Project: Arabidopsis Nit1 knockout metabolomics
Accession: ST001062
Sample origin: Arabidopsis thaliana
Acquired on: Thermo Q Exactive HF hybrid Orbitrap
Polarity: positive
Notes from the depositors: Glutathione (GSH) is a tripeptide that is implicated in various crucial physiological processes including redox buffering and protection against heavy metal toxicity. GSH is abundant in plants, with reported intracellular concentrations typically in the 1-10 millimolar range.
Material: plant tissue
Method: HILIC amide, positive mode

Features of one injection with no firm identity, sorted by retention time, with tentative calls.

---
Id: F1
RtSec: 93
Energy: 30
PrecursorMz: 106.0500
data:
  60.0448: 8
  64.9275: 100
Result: Ion formula C3H8NO3+; adduct and structure open. Much of the strong signal is not assigned to this ion. The spectrum may be mixed.

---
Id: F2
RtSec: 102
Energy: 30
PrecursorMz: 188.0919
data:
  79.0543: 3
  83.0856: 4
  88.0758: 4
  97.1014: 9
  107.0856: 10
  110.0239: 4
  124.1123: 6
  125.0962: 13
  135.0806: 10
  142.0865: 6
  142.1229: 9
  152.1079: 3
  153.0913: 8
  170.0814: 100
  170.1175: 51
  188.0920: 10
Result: Tentatively 4-morpholin-4-yl-4-oxobutanoic acid, O=C(O)CCC(=O)N1CCOCC1 (C8H13NO4, [M+H]+). The spectrum may be mixed.
Chance of each structure for C8H13NO4 [M+H]+: 4-morpholin-4-yl-4-oxobutanoic acid, O=C(O)CCC(=O)N1CCOCC1, p=0.53 | none of these, p=0.47
Peaks: m/z 97.1014 C7H13+ (loss of CHNO4) | m/z 142.0865 C7H12NO2+ (loss of CH2O2) | m/z 170.0814 C8H12NO3+ (loss of H2O) | m/z 188.0920 precursor

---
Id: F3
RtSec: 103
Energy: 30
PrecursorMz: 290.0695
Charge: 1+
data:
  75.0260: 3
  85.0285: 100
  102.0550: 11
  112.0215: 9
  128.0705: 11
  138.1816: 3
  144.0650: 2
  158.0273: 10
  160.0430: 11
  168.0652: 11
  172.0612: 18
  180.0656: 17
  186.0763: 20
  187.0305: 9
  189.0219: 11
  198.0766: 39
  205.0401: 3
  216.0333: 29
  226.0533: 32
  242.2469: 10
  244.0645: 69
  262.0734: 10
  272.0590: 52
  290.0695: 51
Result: Likely formula C11H15NO6S ([M+H]+, ion C11H16NO6S+). Likely class: Carboxylic acids and derivatives.
Peaks: m/z 85.0285 C4H5O2+ | m/z 102.0550 C4H8NO2+ | m/z 112.0215 C5H6NS+ | m/z 128.0705 C6H10NO2+ | m/z 158.0273 C6H8NO2S+ | m/z 160.0430 C6H10NO2S+ | m/z 168.0652 C8H10NO3+ | m/z 172.0612 C7H10NO4+ | m/z 180.0656 C9H10NO3+ | m/z 186.0763 C8H12NO4+ | m/z 189.0219 C7H9O4S+ | m/z 198.0766 C9H12NO4+ (loss of C2H4O2S) | m/z 216.0333 C8H10NO4S+ (loss of C3H6O2) | m/z 226.0533 C10H12NO3S+ (loss of CH2O2 + H2O) | m/z 244.0645 C10H14NO4S+ (loss of CH2O2) | m/z 272.0590 C11H14NO5S+ (loss of H2O) | m/z 290.0695 precursor

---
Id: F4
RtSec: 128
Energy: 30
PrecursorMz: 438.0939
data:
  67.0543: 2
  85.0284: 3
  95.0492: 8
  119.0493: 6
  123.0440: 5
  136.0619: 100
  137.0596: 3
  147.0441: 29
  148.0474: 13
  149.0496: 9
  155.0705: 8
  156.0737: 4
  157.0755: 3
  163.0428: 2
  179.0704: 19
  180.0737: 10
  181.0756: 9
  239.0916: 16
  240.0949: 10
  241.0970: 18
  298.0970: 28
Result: By mass alone: 155.0705 C8H11O3+, 136.0619 C5H6N5+, 95.0492 C6H7O+. Possible markers: 136.0619 (protonated adenine).

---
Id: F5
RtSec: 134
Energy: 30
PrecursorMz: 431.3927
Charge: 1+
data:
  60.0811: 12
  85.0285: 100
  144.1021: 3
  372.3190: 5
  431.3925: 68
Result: Ion formula C25H52NO4+; adduct and structure open. The selected precursor is its M+1 isotope peak.

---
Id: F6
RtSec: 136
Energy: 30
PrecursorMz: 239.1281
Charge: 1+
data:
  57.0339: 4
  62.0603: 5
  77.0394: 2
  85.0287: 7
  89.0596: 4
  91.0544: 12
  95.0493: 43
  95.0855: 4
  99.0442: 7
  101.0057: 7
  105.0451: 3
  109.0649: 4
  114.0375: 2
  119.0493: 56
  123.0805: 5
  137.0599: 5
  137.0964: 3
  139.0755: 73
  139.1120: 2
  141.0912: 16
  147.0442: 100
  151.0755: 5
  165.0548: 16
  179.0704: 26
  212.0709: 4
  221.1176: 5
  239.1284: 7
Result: Likely formula C13H18O4 ([M+H]+, ion C13H19O4+). The spectrum may be mixed.
Peaks: m/z 57.0339 C3H5O+ | m/z 85.0287 C4H5O2+ | m/z 91.0544 C7H7+ | m/z 95.0493 C6H7O+ | m/z 95.0855 C7H11+ | m/z 99.0442 C5H7O2+ | m/z 119.0493 C8H7O+ | m/z 123.0805 C8H11O+ | m/z 137.0599 C8H9O2+ | m/z 139.0755 C8H11O2+ | m/z 141.0912 C8H13O2+ (loss of C5H6O2) | m/z 151.0755 C9H11O2+ (loss of C4H8O2) | m/z 165.0548 C9H9O3+ (loss of C4H10O) | m/z 179.0704 C10H11O3+ (loss of C3H8O) | m/z 221.1176 C13H17O3+ (loss of H2O) | m/z 239.1284 precursor

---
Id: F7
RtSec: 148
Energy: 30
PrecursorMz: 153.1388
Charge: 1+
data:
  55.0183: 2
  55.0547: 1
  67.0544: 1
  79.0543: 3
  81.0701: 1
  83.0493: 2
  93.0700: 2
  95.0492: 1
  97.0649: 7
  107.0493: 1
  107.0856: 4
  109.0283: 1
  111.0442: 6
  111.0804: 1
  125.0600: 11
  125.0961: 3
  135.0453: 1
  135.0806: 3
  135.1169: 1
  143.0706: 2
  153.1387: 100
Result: Best ion formula, uncertain: C9H17N2+. This spectrum alone may not be enough to confirm it.

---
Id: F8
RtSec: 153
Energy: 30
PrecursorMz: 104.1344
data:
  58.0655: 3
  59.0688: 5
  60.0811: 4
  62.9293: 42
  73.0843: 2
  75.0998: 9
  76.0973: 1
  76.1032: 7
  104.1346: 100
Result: Precursor loses C2H4 to 76.1032.
